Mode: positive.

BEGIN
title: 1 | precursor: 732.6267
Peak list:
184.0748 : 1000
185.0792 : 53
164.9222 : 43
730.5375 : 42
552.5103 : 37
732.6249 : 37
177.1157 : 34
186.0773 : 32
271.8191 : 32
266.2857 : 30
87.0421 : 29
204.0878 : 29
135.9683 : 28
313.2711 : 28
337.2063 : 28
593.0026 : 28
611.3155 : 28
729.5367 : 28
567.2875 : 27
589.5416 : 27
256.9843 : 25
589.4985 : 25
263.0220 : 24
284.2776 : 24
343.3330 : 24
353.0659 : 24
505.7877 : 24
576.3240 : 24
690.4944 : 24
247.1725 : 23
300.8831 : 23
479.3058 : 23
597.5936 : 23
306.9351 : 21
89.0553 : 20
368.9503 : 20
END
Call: Tentative composition C42H87NO6P+. Elutes at 6.9 min.

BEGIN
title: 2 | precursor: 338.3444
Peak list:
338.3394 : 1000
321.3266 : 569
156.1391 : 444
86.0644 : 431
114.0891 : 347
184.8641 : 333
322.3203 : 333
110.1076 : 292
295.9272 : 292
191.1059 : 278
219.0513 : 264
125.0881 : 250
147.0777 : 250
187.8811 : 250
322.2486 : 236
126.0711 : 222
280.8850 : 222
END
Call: Tentative composition C22H44NO+. This scan alone may not settle the call. Elutes at 7.0 min.

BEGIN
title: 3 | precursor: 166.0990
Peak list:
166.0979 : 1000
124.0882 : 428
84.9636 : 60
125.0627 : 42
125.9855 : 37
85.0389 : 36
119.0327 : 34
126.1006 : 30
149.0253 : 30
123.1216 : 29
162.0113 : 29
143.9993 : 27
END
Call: C8H12N3O+; most likely C8H11N3O as [M+H]+. No structure assigned. Elutes at 7.1 min.

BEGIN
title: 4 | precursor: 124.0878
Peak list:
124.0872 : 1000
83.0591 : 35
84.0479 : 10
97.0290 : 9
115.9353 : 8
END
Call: Tentative composition C6H10N3+. This scan alone may not settle the call. (p = 0.69). Elutes at 7.2 min.
Peaks: m/z 124.0872 C6H10N3+ (precursor) | m/z 83.0591 C4H7N2+

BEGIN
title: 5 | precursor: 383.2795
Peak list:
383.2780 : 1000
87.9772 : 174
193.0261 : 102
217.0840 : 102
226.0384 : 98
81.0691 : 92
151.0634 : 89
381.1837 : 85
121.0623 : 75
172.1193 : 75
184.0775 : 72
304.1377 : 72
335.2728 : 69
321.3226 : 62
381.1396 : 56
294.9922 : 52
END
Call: Tentative composition C22H39O5+. This scan alone may not settle the call. Elutes at 7.4 min.

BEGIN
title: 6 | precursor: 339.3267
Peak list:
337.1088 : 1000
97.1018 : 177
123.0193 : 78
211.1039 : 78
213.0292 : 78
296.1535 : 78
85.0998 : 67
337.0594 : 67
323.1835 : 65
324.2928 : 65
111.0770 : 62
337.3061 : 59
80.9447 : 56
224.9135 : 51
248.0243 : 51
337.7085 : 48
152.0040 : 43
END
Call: Tentative composition C22H43O2+. This scan alone may not settle the call. Some main peaks are unassigned, so the spectrum may be mixed. Elutes at 7.5 min.

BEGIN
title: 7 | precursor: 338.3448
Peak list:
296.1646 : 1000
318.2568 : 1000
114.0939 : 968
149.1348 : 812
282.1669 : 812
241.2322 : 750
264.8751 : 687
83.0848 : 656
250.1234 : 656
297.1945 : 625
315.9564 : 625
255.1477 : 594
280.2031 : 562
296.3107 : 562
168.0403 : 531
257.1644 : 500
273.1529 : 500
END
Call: Tentative composition C22H44NO+. This scan alone may not settle the call. Elutes at 7.6 min.

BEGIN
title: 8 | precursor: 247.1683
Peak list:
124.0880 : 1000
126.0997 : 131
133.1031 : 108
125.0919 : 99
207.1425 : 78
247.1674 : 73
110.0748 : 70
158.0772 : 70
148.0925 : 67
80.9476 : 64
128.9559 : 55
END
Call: Tentative composition C16H23O2+. (p = 0.73). Elutes at 7.7 min.

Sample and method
MS platform: impact
Run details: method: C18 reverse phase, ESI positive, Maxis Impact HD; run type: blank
Project: Malawi Legume Study
